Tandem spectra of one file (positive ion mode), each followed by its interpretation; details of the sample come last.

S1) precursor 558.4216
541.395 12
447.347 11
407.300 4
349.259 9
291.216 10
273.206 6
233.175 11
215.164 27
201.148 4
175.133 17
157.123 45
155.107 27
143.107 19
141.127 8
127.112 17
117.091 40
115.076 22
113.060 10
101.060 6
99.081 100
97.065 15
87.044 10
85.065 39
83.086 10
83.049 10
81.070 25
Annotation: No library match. No confident formula. Small ions: 157.123 C9H17O2+, 155.107 C9H15O2+, 143.107 C8H15O2+, 141.127 C9H17O+, 127.112 C8H15O+, 117.091 C6H13O2+, 115.076 C6H11O2+, 113.060 C6H9O2+, 101.060 C5H9O2+, 99.081 C6H11O+, 97.065 C6H9O+, 87.044 C4H7O2+, 85.065 C5H9O+, 83.086 C6H11+, 83.049 C5H7O+, 81.070 C6H9+. RT = 8.7 min

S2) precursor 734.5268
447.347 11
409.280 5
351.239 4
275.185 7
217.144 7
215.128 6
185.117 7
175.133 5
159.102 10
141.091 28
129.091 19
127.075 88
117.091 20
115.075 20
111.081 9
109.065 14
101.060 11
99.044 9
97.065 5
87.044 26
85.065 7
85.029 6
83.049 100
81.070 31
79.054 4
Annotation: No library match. No confident formula. Small ions: 159.102 C8H15O3+, 141.091 C8H13O2+, 129.091 C7H13O2+, 127.075 C7H11O2+, 117.091 C6H13O2+, 115.075 C6H11O2+, 111.081 C7H11O+, 109.065 C7H9O+, 101.060 C5H9O2+, 99.044 C5H7O2+, 97.065 C6H9O+, 87.044 C4H7O2+, 85.065 C5H9O+, 85.029 C4H5O2+, 83.049 C5H7O+, 81.070 C6H9+. RT = 8.5 min

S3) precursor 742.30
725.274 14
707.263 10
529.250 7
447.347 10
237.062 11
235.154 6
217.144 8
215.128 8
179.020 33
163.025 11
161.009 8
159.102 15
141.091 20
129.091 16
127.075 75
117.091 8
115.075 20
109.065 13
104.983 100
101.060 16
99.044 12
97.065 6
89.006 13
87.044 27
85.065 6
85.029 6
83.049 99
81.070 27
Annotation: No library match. No confident formula. Small ions: 159.102 C8H15O3+, 141.091 C8H13O2+, 129.091 C7H13O2+, 127.075 C7H11O2+, 117.091 C6H13O2+, 115.075 C6H11O2+, 109.065 C7H9O+, 101.060 C5H9O2+, 99.044 C5H7O2+, 97.065 C6H9O+, 87.044 C4H7O2+, 85.065 C5H9O+, 85.029 C4H5O2+, 83.049 C5H7O+, 81.070 C6H9+. RT = 8.7 min

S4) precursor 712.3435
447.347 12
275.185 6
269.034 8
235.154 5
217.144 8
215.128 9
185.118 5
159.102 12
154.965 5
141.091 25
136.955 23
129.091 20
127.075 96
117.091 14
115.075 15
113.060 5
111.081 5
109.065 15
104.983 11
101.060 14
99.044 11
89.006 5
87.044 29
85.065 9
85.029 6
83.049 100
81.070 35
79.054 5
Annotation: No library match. No confident formula. Small ions: 159.102 C8H15O3+, 141.091 C8H13O2+, 129.091 C7H13O2+, 127.075 C7H11O2+, 117.091 C6H13O2+, 115.075 C6H11O2+, 111.081 C7H11O+, 109.065 C7H9O+, 101.060 C5H9O2+, 99.044 C5H7O2+, 87.044 C4H7O2+, 85.065 C5H9O+, 85.029 C4H5O2+, 83.049 C5H7O+, 81.070 C6H9+. RT = 8.7 min

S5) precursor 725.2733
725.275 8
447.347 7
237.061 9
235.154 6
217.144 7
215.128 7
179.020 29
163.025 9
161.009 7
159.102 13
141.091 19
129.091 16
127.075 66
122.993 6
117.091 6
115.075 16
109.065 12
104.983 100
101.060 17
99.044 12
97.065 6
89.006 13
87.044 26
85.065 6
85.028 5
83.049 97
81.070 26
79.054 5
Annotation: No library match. No confident formula. Small ions: 159.102 C8H15O3+, 141.091 C8H13O2+, 129.091 C7H13O2+, 127.075 C7H11O2+, 117.091 C6H13O2+, 115.075 C6H11O2+, 109.065 C7H9O+, 101.060 C5H9O2+, 99.044 C5H7O2+, 97.065 C6H9O+, 87.044 C4H7O2+, 85.065 C5H9O+, 85.028 C4H5O2+, 83.049 C5H7O+, 81.070 C6H9+, 79.054 C6H7+. RT = 8.6 min

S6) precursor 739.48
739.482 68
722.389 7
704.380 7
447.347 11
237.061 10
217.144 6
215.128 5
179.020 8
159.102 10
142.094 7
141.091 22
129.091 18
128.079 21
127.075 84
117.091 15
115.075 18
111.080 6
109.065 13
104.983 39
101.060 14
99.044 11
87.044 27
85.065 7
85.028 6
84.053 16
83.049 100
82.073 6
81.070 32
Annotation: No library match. No confident formula. Small ions: 159.102 C8H15O3+, 141.091 C8H13O2+, 129.091 C7H13O2+, 127.075 C7H11O2+, 117.091 C6H13O2+, 115.075 C6H11O2+, 111.080 C7H11O+, 109.065 C7H9O+, 101.060 C5H9O2+, 99.044 C5H7O2+, 87.044 C4H7O2+, 85.065 C5H9O+, 85.028 C4H5O2+, 83.049 C5H7O+, 81.070 C6H9+. RT = 8.5 min

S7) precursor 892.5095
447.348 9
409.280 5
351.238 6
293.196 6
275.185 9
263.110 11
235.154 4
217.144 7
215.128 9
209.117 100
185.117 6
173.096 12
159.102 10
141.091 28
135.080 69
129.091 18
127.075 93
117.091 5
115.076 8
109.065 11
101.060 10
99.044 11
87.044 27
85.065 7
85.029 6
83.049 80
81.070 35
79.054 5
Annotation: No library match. No confident formula. Small ions: 159.102 C8H15O3+, 141.091 C8H13O2+, 135.080 C9H11O+, 129.091 C7H13O2+, 127.075 C7H11O2+, 115.076 C6H11O2+, 109.065 C7H9O+, 101.060 C5H9O2+, 99.044 C5H7O2+, 87.044 C4H7O2+, 85.065 C5H9O+, 85.029 C4H5O2+, 83.049 C5H7O+, 81.070 C6H9+, 79.054 C6H7+. RT = 8.7 min

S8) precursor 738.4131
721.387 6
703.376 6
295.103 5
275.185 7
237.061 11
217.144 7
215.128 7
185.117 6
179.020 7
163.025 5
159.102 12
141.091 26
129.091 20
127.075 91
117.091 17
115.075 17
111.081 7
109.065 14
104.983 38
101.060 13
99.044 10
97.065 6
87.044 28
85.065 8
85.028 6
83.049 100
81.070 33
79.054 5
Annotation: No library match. No confident formula. Small ions: 159.102 C8H15O3+, 141.091 C8H13O2+, 129.091 C7H13O2+, 127.075 C7H11O2+, 117.091 C6H13O2+, 115.075 C6H11O2+, 111.081 C7H11O+, 109.065 C7H9O+, 101.060 C5H9O2+, 99.044 C5H7O2+, 97.065 C6H9O+, 87.044 C4H7O2+, 85.065 C5H9O+, 85.028 C4H5O2+, 83.049 C5H7O+, 81.070 C6H9+, 79.054 C6H7+. RT = 8.6 min

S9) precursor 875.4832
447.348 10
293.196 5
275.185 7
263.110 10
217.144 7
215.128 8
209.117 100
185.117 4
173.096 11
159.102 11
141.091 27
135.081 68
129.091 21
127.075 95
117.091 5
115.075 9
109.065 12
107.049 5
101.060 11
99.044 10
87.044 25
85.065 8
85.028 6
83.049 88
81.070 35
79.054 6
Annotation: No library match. No confident formula. Small ions: 159.102 C8H15O3+, 141.091 C8H13O2+, 135.081 C9H11O+, 129.091 C7H13O2+, 127.075 C7H11O2+, 117.091 C6H13O2+, 115.075 C6H11O2+, 109.065 C7H9O+, 101.060 C5H9O2+, 99.044 C5H7O2+, 87.044 C4H7O2+, 85.065 C5H9O+, 85.028 C4H5O2+, 83.049 C5H7O+, 81.070 C6H9+, 79.054 C6H7+. RT = 8.7 min

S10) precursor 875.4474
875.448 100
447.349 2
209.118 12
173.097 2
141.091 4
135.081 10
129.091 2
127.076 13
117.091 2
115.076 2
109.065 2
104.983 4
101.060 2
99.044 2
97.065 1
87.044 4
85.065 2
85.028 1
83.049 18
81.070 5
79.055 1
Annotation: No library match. No confident formula. Small ions: 141.091 C8H13O2+, 135.081 C9H11O+, 129.091 C7H13O2+, 127.076 C7H11O2+, 117.091 C6H13O2+, 115.076 C6H11O2+, 109.065 C7H9O+, 101.060 C5H9O2+, 99.044 C5H7O2+, 87.044 C4H7O2+, 85.065 C5H9O+, 83.049 C5H7O+, 81.070 C6H9+, 79.055 C6H7+. RT = 8.5 min

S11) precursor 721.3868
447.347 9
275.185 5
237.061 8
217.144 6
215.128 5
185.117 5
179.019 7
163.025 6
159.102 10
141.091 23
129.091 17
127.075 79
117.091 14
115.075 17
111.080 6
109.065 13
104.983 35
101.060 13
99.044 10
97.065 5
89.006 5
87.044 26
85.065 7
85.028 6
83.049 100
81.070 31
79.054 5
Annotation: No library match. No confident formula. Small ions: 159.102 C8H15O3+, 141.091 C8H13O2+, 129.091 C7H13O2+, 127.075 C7H11O2+, 117.091 C6H13O2+, 115.075 C6H11O2+, 111.080 C7H11O+, 109.065 C7H9O+, 101.060 C5H9O2+, 99.044 C5H7O2+, 97.065 C6H9O+, 87.044 C4H7O2+, 85.065 C5H9O+, 85.028 C4H5O2+, 83.049 C5H7O+, 81.070 C6H9+, 79.054 C6H7+. RT = 8.6 min

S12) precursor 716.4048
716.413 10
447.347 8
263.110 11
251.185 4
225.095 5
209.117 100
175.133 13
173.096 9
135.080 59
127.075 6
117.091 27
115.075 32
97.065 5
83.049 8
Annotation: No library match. No confident formula. Small ions: 135.080 C9H11O+, 127.075 C7H11O2+, 117.091 C6H13O2+, 115.075 C6H11O2+, 97.065 C6H9O+, 83.049 C5H7O+. RT = 8.7 min

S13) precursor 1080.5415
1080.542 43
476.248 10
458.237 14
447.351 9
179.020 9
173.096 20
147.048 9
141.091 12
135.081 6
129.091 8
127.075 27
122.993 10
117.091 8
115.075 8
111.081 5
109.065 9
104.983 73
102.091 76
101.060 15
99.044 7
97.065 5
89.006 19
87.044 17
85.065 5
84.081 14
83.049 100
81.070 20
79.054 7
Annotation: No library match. No confident formula. Small ions: 141.091 C8H13O2+, 135.081 C9H11O+, 129.091 C7H13O2+, 127.075 C7H11O2+, 117.091 C6H13O2+, 115.075 C6H11O2+, 111.081 C7H11O+, 109.065 C7H9O+, 102.091 C5H12NO+, 101.060 C5H9O2+, 99.044 C5H7O2+, 97.065 C6H9O+, 87.044 C4H7O2+, 84.081 C5H10N+, 83.049 C5H7O+, 81.070 C6H9+, 79.054 C6H7+. RT = 8.7 min

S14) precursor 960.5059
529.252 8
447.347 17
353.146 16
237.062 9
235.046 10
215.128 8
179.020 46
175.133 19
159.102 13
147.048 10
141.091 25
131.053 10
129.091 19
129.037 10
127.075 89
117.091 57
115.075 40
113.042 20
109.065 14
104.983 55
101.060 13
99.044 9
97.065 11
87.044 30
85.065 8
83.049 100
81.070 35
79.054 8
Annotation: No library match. No confident formula. Small ions: 159.102 C8H15O3+, 141.091 C8H13O2+, 129.091 C7H13O2+, 127.075 C7H11O2+, 117.091 C6H13O2+, 115.075 C6H11O2+, 109.065 C7H9O+, 101.060 C5H9O2+, 99.044 C5H7O2+, 97.065 C6H9O+, 87.044 C4H7O2+, 85.065 C5H9O+, 83.049 C5H7O+, 81.070 C6H9+, 79.054 C6H7+. RT = 8.5 min

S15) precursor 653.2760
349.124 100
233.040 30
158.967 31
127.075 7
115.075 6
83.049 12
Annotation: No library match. No confident formula. Small ions: 127.075 C7H11O2+, 115.075 C6H11O2+, 83.049 C5H7O+. RT = 8.6 min

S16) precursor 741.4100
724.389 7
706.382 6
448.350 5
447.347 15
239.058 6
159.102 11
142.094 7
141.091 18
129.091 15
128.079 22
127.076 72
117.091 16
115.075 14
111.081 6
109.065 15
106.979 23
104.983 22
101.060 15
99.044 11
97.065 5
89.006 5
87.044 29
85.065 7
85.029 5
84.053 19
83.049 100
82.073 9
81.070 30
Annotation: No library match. No confident formula. Small ions: 159.102 C8H15O3+, 141.091 C8H13O2+, 129.091 C7H13O2+, 127.076 C7H11O2+, 117.091 C6H13O2+, 115.075 C6H11O2+, 111.081 C7H11O+, 109.065 C7H9O+, 101.060 C5H9O2+, 99.044 C5H7O2+, 97.065 C6H9O+, 87.044 C4H7O2+, 85.065 C5H9O+, 85.029 C4H5O2+, 83.049 C5H7O+, 81.070 C6H9+. RT = 8.5 min

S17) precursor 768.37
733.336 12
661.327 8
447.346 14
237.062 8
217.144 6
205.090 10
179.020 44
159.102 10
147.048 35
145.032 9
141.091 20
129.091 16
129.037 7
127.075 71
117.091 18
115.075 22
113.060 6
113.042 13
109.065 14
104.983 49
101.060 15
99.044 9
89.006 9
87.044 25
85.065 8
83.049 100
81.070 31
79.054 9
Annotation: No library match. No confident formula. Small ions: 159.102 C8H15O3+, 141.091 C8H13O2+, 129.091 C7H13O2+, 127.075 C7H11O2+, 117.091 C6H13O2+, 115.075 C6H11O2+, 113.060 C6H9O2+, 109.065 C7H9O+, 101.060 C5H9O2+, 99.044 C5H7O2+, 87.044 C4H7O2+, 85.065 C5H9O+, 83.049 C5H7O+, 81.070 C6H9+, 79.054 C6H7+. RT = 8.6 min

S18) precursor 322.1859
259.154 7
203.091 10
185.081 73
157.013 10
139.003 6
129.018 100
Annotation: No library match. No confident formula. RT = 8.6 min

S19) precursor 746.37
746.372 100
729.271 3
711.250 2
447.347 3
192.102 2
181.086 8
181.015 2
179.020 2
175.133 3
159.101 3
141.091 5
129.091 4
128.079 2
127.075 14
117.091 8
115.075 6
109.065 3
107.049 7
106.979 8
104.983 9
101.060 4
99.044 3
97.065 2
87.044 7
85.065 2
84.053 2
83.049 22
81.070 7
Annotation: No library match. No confident formula. Small ions: 159.101 C8H15O3+, 141.091 C8H13O2+, 129.091 C7H13O2+, 127.075 C7H11O2+, 117.091 C6H13O2+, 115.075 C6H11O2+, 109.065 C7H9O+, 107.049 C7H7O+, 101.060 C5H9O2+, 99.044 C5H7O2+, 97.065 C6H9O+, 87.044 C4H7O2+, 85.065 C5H9O+, 83.049 C5H7O+, 81.070 C6H9+. RT = 8.5 min

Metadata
Source given for the study: environmental samples
Instrument: Q Exactive
Preparation in this study: Dissolved organic matter extracted by solid phase extraction (PPL); untargeted LC-MS/MS on a Q Exactive.
Sample: setting: coral reef incubation experiment; material: coral reef dissolved organic matter (PPL extract); extract: solid phase extraction PPL
Data set: Coral reef DOM - REACTOME Hawaii 2017
Repository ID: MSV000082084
